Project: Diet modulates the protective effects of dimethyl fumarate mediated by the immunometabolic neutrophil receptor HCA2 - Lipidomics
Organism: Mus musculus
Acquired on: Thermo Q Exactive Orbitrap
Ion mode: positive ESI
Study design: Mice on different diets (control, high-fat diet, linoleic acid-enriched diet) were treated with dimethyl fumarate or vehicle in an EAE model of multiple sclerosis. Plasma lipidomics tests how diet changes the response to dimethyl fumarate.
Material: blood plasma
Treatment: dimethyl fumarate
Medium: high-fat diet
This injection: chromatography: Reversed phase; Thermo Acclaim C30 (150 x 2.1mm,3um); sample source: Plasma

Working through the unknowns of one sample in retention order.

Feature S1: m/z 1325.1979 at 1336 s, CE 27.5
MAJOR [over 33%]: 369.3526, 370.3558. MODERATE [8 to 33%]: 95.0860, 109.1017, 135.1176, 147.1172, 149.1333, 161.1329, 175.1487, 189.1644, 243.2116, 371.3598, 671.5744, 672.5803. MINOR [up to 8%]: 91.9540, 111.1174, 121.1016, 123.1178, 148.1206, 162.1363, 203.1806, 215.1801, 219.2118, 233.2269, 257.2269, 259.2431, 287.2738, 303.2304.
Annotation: Fragments with one fitting formula: 161.1329 C12H17+, 149.1333 C11H17+, 147.1172 C11H15+, 135.1176 C10H15+, 123.1178 C9H15+, 121.1016 C9H13+, 111.1174 C8H15+, 109.1017 C8H13+, 95.0860 C7H11+. The spectrum may be mixed.

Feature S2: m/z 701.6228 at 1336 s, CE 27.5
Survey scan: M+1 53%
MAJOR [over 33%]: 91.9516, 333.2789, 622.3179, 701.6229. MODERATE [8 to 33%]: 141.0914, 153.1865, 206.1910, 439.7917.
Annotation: The ion is C47H82NaO2+. This ion alone may not settle the call. Much of the strong signal is not assigned to this ion.

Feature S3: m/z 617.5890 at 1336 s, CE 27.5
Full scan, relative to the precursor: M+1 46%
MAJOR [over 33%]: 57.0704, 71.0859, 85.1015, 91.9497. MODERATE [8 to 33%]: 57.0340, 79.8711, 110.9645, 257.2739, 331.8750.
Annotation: Fragments with one fitting formula: 85.1015 C6H13+, 71.0859 C5H11+, 57.0704 C4H9+, 57.0340 C3H5O+. Candidate ion formulas, none certain: C41H77O3+ (score 0.28, explains 60%).

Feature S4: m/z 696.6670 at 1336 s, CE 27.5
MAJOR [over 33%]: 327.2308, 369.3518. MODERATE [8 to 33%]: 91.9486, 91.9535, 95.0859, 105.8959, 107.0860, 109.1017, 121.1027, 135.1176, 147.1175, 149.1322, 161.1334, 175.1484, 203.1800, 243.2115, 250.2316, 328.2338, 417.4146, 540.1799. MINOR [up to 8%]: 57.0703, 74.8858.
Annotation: Ion C47H86NO2+, likely [M+NH4]+ of C47H82O2; structure open. The spectrum may be mixed.
Fragment ions: 369.3518 C27H45+; 327.2308 C22H31O2+; 243.2115 C18H27+; 203.1800 C15H23+; 175.1484 C13H19+; 161.1334 C12H17+; 149.1322 C11H17+; 147.1175 C11H15+; 135.1176 C10H15+; 121.1027 C9H13+; 109.1017 C8H13+; 107.0860 C8H11+; 95.0859 C7H11+; 57.0703 C4H9+

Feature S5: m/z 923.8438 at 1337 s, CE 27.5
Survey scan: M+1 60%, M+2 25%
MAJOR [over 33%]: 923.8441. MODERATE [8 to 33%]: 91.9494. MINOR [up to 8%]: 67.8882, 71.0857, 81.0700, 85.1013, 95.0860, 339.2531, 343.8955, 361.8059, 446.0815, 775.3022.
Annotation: Tentative composition C59H112NaO5+. This ion alone may not settle the call.

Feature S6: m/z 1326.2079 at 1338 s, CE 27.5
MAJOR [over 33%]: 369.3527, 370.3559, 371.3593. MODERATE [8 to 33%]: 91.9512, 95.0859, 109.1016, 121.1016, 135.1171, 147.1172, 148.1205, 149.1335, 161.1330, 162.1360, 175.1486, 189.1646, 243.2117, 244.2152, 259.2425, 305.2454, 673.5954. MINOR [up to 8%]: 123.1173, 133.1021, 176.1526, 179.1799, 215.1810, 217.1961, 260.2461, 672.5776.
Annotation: Fragments with one fitting formula: 161.1330 C12H17+, 149.1335 C11H17+, 147.1172 C11H15+, 135.1171 C10H15+, 133.1021 C10H13+, 123.1173 C9H15+, 121.1016 C9H13+, 109.1016 C8H13+, 95.0859 C7H11+. The spectrum may be mixed.

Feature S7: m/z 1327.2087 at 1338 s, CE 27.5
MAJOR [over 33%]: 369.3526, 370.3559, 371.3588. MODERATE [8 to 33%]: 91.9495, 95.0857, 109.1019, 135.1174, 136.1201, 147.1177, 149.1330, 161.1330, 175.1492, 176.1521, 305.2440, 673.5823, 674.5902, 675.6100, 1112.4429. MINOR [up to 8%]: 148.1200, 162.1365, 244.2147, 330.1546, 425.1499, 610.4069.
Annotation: Fragments with one fitting formula: 161.1330 C12H17+, 149.1330 C11H17+, 147.1177 C11H15+, 135.1174 C10H15+, 109.1019 C8H13+, 95.0857 C7H11+. The spectrum may be mixed.

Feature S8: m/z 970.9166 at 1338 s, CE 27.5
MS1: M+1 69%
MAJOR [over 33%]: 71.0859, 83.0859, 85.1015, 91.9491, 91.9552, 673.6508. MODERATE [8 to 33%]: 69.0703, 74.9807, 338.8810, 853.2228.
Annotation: Tentative composition C63H120NO5+.
Fragment ions: 673.6508 C45H85O3+; 85.1015 C6H13+; 83.0859 C6H11+; 71.0859 C5H11+; 69.0703 C5H9+

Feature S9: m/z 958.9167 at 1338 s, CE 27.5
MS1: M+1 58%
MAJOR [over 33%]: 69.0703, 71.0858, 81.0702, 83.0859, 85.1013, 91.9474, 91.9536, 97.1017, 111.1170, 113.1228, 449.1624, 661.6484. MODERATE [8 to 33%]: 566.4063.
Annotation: Tentative composition C62H120NO5+. This ion alone may not settle the call.
Fragment ions: 661.6484 C44H85O3+; 111.1170 C8H15+; 97.1017 C7H13+; 85.1013 C6H13+; 83.0859 C6H11+; 81.0702 C6H9+; 71.0858 C5H11+; 69.0703 C5H9+

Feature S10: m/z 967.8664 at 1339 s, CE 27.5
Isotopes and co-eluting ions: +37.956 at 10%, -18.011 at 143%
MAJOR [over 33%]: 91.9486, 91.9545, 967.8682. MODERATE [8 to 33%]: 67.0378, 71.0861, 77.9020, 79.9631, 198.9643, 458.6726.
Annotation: Tentative composition C61H116NaO6+. This scan alone may not settle the call. Much of the strong signal is not assigned to this ion.

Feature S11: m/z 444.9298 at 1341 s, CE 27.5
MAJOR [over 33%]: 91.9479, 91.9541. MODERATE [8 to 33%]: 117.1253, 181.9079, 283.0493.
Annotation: Reads as inorganic or metal-containing ion.

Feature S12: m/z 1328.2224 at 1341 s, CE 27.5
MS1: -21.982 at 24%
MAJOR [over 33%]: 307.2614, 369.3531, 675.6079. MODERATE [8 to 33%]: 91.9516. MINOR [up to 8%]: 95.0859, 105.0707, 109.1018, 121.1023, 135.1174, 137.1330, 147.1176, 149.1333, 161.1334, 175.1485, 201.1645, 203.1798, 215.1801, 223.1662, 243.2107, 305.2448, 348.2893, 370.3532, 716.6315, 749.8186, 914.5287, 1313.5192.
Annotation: Tentative composition C90H160NaO4+. Much of the strong signal is not assigned to this ion.

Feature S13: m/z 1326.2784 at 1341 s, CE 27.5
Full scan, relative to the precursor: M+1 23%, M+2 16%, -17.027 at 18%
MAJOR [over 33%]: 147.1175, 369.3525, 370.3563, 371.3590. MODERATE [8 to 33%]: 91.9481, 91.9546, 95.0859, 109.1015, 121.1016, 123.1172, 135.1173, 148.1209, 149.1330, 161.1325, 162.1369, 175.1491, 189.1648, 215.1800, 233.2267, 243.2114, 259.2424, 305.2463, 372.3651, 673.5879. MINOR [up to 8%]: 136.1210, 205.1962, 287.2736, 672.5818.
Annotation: Fragments with one fitting formula: 149.1330 C11H17+, 147.1175 C11H15+, 135.1173 C10H15+, 123.1172 C9H15+, 121.1016 C9H13+, 109.1015 C8H13+, 95.0859 C7H11+.

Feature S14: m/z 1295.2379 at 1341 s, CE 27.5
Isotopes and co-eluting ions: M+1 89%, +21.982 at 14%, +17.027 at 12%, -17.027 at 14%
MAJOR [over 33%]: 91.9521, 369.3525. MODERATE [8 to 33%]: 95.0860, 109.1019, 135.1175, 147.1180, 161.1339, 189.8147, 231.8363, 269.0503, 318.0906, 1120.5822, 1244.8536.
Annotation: Likely CCCCCCCCCCCCCCCCC(=O)OC1CCC2(C)C(=CCC3C2CCC2(C)C(C(C)CCCC(C)C)CCC32)C1 or a close isomer (C44H78O2, [2M+NH4]+). This ion alone may not settle the call.
Fragment ions: 369.3525 C27H45+; 161.1339 C12H17+; 147.1180 C11H15+; 135.1175 C10H15+; 109.1019 C8H13+; 95.0860 C7H11+

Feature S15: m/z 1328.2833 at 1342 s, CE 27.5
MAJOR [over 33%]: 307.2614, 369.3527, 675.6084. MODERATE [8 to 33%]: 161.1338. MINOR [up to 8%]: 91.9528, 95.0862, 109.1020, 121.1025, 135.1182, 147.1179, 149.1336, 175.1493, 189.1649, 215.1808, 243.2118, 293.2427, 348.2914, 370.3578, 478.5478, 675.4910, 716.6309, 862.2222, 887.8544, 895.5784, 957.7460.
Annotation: Fragments with one fitting formula: 161.1338 C12H17+, 147.1179 C11H15+. The spectrum may be mixed.
